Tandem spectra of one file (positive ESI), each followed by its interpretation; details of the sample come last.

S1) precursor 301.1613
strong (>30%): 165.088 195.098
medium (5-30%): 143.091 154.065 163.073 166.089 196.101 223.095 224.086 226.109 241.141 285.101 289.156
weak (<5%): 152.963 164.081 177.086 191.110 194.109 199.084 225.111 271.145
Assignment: No annotation. It comes off at 2.7 min.

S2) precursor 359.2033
strong (>30%): 177.088 [C7H9N6+] 207.098 [C7H15N2O5+]
medium (5-30%): 178.090 208.100 283.150 [C11H19N6O3+ (C3H8O2 lost)]
Assignment: Ion formula C14H27N6O5+; adduct and structure open. Class: Organonitrogen compounds. Confidence 0.97. It comes off at 3.0 min.
Possible structures for C14H28N6O6 [M+H-H2O]+ (probability): COCN(CO)c1nc(N(COC)COC)nc(N(COC)COC)n1: 30%; something else: 70%

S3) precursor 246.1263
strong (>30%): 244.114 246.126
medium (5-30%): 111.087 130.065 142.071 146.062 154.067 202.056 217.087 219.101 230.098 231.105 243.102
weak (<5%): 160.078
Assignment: Ion formula C18H16N+; adduct and structure open. This scan alone may not settle the call. It comes off at 3.1 min.

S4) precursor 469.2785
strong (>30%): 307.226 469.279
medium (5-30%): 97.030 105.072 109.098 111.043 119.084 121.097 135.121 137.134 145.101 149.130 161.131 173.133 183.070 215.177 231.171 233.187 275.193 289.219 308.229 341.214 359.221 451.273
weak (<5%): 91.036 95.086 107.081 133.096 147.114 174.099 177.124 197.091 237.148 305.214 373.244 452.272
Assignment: Ion formula C25H41O8+; adduct and structure open. It comes off at 3.5 min.

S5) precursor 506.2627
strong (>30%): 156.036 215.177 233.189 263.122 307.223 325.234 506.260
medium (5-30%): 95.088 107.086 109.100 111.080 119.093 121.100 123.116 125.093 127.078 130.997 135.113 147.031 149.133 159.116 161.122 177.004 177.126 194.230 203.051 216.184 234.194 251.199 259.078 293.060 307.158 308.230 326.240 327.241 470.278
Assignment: Small ions: 159.116 C12H15+, 149.133 C11H17+, 123.116 C9H15+, 111.080 C7H11O+. It comes off at 3.5 min.

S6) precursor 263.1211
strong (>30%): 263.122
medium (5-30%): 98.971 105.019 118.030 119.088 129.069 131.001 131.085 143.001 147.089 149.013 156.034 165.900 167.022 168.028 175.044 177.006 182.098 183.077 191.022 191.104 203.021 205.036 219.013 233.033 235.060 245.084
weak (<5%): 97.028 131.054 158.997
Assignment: Small ions: 131.085 C10H11+. It comes off at 3.6 min.

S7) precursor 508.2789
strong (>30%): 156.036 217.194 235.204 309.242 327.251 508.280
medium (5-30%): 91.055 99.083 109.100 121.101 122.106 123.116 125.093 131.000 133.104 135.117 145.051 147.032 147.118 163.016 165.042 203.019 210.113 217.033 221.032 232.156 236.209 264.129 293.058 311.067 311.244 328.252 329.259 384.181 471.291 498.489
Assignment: Small ions: 135.117 C10H15+, 123.116 C9H15+, 121.101 C9H13+, 109.100 C8H13+, 91.055 C7H7+. It comes off at 4.0 min.

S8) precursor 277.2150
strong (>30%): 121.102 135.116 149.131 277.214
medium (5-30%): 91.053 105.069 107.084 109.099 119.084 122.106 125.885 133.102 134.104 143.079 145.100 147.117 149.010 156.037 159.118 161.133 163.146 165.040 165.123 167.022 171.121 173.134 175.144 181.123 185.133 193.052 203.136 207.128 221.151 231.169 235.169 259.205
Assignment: Ion formula C18H29O2+; adduct and structure open. It comes off at 4.5 min.

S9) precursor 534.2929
strong (>30%): 107.083 109.101 [C8H13+] 135.117 147.025 149.130 161.131 [C12H17+] 198.090 [C13H12NO+] 243.210 244.208 261.219 262.222 335.257 [C21H35O3+] 353.266 354.269 532.340 534.295 [C29H39F3N3O3+ precursor]
medium (5-30%): 119.086 122.099 133.104 136.119 149.025 149.096 [C10H13O+] 156.039 161.115 163.146 177.158 [C8H21N2O2+] 203.051 [C9H9F2O3+] 215.165 251.043 277.136 [C12H19F2N2O3+] 317.178 335.190 336.183 336.253 [C20H34NO3+] 375.249 524.703
Assignment: Best ion formula, uncertain: C29H39F3N3O3+. Confidence 0.57. It comes off at 4.5 min.
Possible structures for C29H38F3N3O3 [M+H]+ (probability): CC1(O)CCC2(C)C(CCC3C2CCC2(C)C(C(=O)Cn4nnc5ccc(OC(F)(F)F)cc54)CCC32)C1: 9%; CC1(O)CCC2(C)C(CCC3C2CCC2(C)C(C(=O)Cn4nnc5cc(OC(F)(F)F)ccc54)CCC32)C1: 7%; CC1(O)CCC2(C)C(CCC3C2CCC2(C)C(C(=O)Cn4nc5ccc(OC(F)(F)F)cc5n4)CCC32)C1: 5%; something else: 79%

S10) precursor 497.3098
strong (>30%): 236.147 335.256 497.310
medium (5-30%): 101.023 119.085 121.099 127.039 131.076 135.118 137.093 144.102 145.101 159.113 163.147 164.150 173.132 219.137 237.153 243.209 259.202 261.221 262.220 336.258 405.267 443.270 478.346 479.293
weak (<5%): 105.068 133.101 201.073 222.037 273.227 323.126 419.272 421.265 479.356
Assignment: Best ion formula, uncertain: C27H45O8+. It comes off at 4.6 min.

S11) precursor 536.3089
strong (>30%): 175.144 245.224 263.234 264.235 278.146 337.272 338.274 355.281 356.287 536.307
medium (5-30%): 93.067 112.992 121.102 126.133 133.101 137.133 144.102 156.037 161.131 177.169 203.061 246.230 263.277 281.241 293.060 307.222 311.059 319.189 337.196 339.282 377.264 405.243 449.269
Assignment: Small ions: 144.102 C7H14NO2+, 137.133 C10H17+, 133.101 C10H13+. It comes off at 5.3 min.

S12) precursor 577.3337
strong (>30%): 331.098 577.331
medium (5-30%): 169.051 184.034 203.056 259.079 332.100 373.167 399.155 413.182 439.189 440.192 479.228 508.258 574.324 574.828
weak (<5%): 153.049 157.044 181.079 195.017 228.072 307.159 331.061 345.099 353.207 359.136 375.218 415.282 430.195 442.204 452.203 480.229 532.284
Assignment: Best ion formula, uncertain: C30H50NaO9+. Another ion of the same compound would help confirm this. It comes off at 5.7 min.

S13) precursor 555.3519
strong (>30%): 393.298 [C24H41O4+] 394.301
medium (5-30%): 109.100 [C8H13+] 119.087 133.101 [C10H13+] 135.114 147.113 189.163 [C14H21+] 301.254 319.254 555.355 [C30H51O9+ precursor]
weak (<5%): 95.085 [C7H11+] 148.119 149.132 [C11H17+] 177.162 234.193 537.351
Assignment: Likely formula C30H50O9 ([M+H]+, ion C30H51O9+). Confidence 0.79. It comes off at 5.7 min.

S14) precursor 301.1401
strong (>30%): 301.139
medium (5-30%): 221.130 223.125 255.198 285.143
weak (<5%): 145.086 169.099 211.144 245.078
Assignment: Best ion formula, uncertain: C16H22NaO4+. It comes off at 5.8 min.

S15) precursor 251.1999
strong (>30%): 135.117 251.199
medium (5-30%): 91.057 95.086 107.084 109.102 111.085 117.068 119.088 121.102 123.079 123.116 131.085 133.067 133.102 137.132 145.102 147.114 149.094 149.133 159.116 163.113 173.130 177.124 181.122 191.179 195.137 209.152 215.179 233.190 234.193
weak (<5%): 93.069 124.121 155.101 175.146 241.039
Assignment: Ion formula C16H27O2+; adduct and structure open. This scan alone may not settle the call. It comes off at 6.0 min.

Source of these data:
Organism or sample type: Alcyonacea (coral)
Instrument: maXis 4G
Preparation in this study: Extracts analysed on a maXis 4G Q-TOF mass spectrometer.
Material: coral extract
Method: maXis 4G, LC-MS/MS
Data set: SIO coral
Tags: coral
Repository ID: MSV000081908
